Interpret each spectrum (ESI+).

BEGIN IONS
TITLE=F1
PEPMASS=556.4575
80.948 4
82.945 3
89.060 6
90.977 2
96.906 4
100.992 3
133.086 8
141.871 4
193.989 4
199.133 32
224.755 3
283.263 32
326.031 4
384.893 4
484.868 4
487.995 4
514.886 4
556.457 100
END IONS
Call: Fragments with one fitting formula: 133.086 C6H13O3+, 89.060 C4H9O2+. Often a marker: 133.086 (polyethylene glycol unit), 89.060 (polyethylene glycol unit); isomers are possible. CE 20.

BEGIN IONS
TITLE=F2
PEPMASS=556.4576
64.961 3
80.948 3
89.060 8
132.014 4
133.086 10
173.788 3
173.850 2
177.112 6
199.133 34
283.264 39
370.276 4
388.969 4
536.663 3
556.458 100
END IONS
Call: Fragments with one fitting formula: 133.086 C6H13O3+, 89.060 C4H9O2+. Often a marker: 133.086 (polyethylene glycol unit), 89.060 (polyethylene glycol unit); isomers are possible. CE 20.

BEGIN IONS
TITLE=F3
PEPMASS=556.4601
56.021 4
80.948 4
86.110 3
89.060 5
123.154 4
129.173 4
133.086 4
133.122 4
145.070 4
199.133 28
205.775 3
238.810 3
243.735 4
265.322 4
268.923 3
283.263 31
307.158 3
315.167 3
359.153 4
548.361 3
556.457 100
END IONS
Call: Fragments with one fitting formula: 133.086 C6H13O3+, 89.060 C4H9O2+. Often a marker: 89.060 (polyethylene glycol unit); isomers are possible. CE 20.

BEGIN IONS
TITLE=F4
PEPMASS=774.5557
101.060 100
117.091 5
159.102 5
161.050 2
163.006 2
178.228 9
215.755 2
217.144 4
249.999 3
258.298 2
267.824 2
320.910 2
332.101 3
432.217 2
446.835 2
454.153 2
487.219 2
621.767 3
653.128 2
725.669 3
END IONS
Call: Fragments with one fitting formula: 159.102 C8H15O3+, 101.060 C5H9O2+. CE 20.

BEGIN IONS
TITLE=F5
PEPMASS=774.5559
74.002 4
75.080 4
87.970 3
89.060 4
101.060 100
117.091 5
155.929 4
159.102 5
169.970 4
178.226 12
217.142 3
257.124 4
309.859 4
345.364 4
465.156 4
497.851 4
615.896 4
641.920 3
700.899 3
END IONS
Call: Fragments with one fitting formula: 117.091 C6H13O2+, 101.060 C5H9O2+. CE 20.

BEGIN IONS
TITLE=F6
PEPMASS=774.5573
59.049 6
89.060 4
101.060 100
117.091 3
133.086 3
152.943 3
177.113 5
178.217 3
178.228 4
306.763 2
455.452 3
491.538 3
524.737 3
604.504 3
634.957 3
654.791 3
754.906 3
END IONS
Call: Fragments with one fitting formula: 101.060 C5H9O2+, 59.049 C3H7O+. CE 20.

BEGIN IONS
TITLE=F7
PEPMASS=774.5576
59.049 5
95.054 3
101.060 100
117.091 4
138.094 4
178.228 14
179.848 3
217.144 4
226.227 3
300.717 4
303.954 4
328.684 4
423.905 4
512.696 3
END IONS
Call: Fragments with one fitting formula: 101.060 C5H9O2+, 59.049 C3H7O+. CE 20.

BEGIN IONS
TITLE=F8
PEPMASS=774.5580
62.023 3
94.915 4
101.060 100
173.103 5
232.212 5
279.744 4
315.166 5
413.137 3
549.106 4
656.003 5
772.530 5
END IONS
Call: Fragments with one fitting formula: 173.103 C6H13N4O2+, 101.060 C5H9O2+. CE 20.

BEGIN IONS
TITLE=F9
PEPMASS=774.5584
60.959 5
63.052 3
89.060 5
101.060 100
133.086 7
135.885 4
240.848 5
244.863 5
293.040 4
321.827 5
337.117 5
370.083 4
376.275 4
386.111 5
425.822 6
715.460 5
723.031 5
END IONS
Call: Fragments with one fitting formula: 133.086 C6H13O3+, 101.060 C5H9O2+, 89.060 C4H9O2+. CE 20.

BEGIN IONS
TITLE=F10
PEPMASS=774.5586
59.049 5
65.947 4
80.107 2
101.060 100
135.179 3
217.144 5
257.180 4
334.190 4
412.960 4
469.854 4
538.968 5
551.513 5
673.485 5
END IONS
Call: Fragments with one fitting formula: 101.060 C5H9O2+, 59.049 C3H7O+. CE 20.

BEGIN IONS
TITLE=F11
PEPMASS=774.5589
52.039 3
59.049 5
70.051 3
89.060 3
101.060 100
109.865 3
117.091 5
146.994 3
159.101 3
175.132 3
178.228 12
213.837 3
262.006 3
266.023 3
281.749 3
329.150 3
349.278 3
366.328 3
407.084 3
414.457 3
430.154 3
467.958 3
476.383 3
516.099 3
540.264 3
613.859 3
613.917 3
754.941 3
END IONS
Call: Fragments with one fitting formula: 101.060 C5H9O2+, 59.049 C3H7O+. CE 20.

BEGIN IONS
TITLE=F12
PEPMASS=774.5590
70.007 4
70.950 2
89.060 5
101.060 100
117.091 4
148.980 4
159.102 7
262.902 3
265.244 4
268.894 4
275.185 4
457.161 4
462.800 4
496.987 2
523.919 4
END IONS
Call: Fragments with one fitting formula: 159.102 C8H15O3+, 101.060 C5H9O2+, 89.060 C4H9O2+. CE 20.

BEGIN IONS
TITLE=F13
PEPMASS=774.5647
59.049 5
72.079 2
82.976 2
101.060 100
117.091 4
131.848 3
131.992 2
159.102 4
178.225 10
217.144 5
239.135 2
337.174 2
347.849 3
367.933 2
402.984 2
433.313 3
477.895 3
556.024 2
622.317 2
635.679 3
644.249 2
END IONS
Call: Fragments with one fitting formula: 101.060 C5H9O2+, 59.049 C3H7O+. CE 20.

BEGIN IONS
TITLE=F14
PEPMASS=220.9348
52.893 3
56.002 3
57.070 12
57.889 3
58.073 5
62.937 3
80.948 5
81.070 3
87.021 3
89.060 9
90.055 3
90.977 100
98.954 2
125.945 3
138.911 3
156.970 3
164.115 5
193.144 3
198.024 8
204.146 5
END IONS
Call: Unassigned. CE 25.

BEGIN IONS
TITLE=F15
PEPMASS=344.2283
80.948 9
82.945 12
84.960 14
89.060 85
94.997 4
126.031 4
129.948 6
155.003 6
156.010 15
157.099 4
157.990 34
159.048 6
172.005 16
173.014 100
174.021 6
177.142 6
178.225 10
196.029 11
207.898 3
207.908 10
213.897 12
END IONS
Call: Tentative composition C14H34NO8+. This spectrum alone may not be enough to confirm it. Much of the strong signal is not assigned to this ion. CE 60.

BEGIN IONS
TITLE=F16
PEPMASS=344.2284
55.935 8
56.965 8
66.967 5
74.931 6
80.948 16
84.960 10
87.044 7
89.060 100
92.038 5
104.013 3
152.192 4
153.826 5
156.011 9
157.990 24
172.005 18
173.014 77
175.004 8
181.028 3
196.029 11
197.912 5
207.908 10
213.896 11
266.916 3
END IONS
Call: [M+NH4]+ of C14H30O8; best candidate, uncertain: heptaethylene glycol, OCCOCCOCCOCCOCCOCCOCCO. Much of the strong signal is not assigned to this ion. CE 60.

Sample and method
Study organism: Homo sapiens
Study: Recurrent unidentified spectra of human urine (consensus spectra)
